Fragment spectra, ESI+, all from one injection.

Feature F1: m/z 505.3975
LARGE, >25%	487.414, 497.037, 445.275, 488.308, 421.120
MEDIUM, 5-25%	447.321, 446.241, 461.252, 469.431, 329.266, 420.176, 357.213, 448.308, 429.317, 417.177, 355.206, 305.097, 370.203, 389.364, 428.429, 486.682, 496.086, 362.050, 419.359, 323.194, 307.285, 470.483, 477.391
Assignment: Ion formula probably C30H53N2O4+. A better scan would help confirm this. Much of the strong signal is not assigned to this ion. It comes off at 30.3 min.

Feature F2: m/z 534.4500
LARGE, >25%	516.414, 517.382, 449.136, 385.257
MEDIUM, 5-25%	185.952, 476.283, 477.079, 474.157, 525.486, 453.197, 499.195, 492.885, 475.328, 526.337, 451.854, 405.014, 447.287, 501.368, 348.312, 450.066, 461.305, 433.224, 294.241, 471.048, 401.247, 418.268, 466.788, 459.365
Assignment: Ion formula probably C33H60NO4+. A better scan would help confirm this. Much of the strong signal is not assigned to this ion. It comes off at 30.3 min.

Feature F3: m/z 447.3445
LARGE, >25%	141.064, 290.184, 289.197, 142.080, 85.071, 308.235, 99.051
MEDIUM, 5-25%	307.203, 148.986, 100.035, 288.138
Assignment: Ion formula probably C28H47O4+. A better scan would help confirm this. Much of the strong signal is not assigned to this ion. It comes off at 30.4 min.

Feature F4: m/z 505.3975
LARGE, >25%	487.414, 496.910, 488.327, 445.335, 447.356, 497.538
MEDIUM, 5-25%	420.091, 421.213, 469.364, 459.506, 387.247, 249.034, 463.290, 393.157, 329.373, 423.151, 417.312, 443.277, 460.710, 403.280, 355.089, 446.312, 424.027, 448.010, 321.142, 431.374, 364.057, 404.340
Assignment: Ion formula probably C30H53N2O4+. A better scan would help confirm this. Much of the strong signal is not assigned to this ion. It comes off at 30.5 min.

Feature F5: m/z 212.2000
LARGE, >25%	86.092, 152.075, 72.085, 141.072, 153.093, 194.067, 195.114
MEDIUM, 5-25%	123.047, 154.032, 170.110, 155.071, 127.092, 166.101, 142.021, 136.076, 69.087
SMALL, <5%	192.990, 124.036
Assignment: Ion formula probably C13H26NO+. A better scan would help confirm this. Much of the strong signal is not assigned to this ion. It comes off at 30.6 min.

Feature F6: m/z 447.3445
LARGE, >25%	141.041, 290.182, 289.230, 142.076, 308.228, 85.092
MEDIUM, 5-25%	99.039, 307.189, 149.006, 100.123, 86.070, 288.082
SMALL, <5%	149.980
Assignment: Ion formula probably C28H47O4+. A better scan would help confirm this. Much of the strong signal is not assigned to this ion. It comes off at 30.7 min.

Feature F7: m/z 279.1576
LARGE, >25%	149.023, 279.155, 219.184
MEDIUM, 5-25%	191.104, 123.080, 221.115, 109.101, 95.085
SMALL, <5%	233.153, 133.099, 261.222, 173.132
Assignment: Likely formula C16H22O4 ([M+H]+, ion C16H23O4+). (p = 0.89). It comes off at 30.8 min.
Peak assignments: m/z 95.085 C7H11+ (loss of C9H12O4) | m/z 109.101 C8H13+ (loss of C8H10O4) | m/z 123.080 C8H11O+ (loss of C8H12O3) | m/z 149.023 C8H5O3+ (loss of C8H18O) | m/z 173.132 C13H17+ (loss of C3H6O4) | m/z 233.153 C15H21O2+ (loss of CH2O2)
Chance of each structure for C16H22O4 [M+H]+: Dibutyl phthalate, CCCCOC(=O)c1ccccc1C(=O)OCCCC, p=17% | Octyl hydrogen phthalate, CCCCCCCCOC(=O)c1ccccc1C(=O)O, p=4% | Diisobutyl phthalate, CC(C)COC(=O)c1ccccc1C(=O)OCC(C)C, p=3% | other, p=76%

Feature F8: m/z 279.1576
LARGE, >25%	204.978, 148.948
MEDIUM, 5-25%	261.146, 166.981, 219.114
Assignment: Ion formula probably C16H23O4+. A better scan would help confirm this. Much of the strong signal is not assigned to this ion. It comes off at 30.9 min.

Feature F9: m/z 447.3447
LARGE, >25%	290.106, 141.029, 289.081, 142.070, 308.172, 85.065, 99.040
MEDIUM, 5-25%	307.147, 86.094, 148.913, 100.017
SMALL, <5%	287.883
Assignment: Ion formula probably C28H47O4+. A better scan would help confirm this. Much of the strong signal is not assigned to this ion. It comes off at 30.9 min.

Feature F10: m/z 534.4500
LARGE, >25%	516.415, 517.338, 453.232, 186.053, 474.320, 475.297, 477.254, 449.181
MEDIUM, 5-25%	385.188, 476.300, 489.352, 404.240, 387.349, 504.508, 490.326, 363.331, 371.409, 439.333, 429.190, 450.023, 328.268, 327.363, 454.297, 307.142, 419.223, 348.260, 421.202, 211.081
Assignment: Ion formula probably C33H60NO4+. Much of the strong signal is not assigned to this ion. It comes off at 31.1 min.

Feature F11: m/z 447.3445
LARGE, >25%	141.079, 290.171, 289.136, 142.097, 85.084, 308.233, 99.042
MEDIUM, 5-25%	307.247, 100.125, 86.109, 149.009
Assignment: Ion formula probably C28H47O4+. A better scan would help confirm this. Much of the strong signal is not assigned to this ion. It comes off at 31.2 min.

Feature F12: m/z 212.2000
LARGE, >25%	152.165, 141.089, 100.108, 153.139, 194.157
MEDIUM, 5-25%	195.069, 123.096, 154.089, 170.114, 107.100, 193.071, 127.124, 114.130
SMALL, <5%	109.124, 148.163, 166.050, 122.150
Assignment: Ion formula probably C13H26NO+. A better scan would help confirm this. Much of the strong signal is not assigned to this ion. It comes off at 31.5 min.

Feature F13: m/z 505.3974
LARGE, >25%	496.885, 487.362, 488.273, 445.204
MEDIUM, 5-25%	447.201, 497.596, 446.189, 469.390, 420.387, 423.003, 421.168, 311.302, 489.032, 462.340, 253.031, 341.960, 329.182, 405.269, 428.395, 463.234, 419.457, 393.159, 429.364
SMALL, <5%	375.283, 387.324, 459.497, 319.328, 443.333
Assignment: Ion formula probably C30H53N2O4+. A better scan would help confirm this. Much of the strong signal is not assigned to this ion. It comes off at 31.5 min.

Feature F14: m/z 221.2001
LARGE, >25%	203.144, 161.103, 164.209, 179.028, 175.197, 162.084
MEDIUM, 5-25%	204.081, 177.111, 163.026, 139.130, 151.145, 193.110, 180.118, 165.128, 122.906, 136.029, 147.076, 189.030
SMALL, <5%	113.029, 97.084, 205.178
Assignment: Unknown. It comes off at 31.5 min.

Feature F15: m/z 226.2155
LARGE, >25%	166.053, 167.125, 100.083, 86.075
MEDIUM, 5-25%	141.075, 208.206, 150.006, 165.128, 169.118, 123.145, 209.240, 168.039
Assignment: Precursor loses H2O to 208.206. It comes off at 31.6 min.

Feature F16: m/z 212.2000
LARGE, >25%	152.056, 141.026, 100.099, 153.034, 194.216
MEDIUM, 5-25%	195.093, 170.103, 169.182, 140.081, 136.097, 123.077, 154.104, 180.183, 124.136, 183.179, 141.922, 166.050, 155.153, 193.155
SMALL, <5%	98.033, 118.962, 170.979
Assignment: Ion formula probably C13H26NO+. A better scan would help confirm this. Much of the strong signal is not assigned to this ion. It comes off at 31.6 min.

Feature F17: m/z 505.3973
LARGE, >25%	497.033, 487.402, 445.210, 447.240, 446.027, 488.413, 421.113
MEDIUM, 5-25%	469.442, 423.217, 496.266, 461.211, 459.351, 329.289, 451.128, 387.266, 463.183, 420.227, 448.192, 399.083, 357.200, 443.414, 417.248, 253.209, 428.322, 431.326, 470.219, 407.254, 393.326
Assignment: Ion formula probably C30H53N2O4+. A better scan would help confirm this. Much of the strong signal is not assigned to this ion. It comes off at 31.7 min.

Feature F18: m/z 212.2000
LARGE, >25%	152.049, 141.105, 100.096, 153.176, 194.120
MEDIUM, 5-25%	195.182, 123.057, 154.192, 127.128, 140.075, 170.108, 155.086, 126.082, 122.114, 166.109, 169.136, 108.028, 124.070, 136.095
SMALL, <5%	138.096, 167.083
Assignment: Ion formula probably C13H26NO+. Much of the strong signal is not assigned to this ion. It comes off at 32.0 min.

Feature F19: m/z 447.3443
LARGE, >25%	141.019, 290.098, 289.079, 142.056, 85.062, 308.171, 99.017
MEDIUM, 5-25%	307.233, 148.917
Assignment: Ion formula probably C28H47O4+. A better scan would help confirm this. Much of the strong signal is not assigned to this ion. It comes off at 32.1 min.

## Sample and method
Instrument: LTQ Velos ETD
Run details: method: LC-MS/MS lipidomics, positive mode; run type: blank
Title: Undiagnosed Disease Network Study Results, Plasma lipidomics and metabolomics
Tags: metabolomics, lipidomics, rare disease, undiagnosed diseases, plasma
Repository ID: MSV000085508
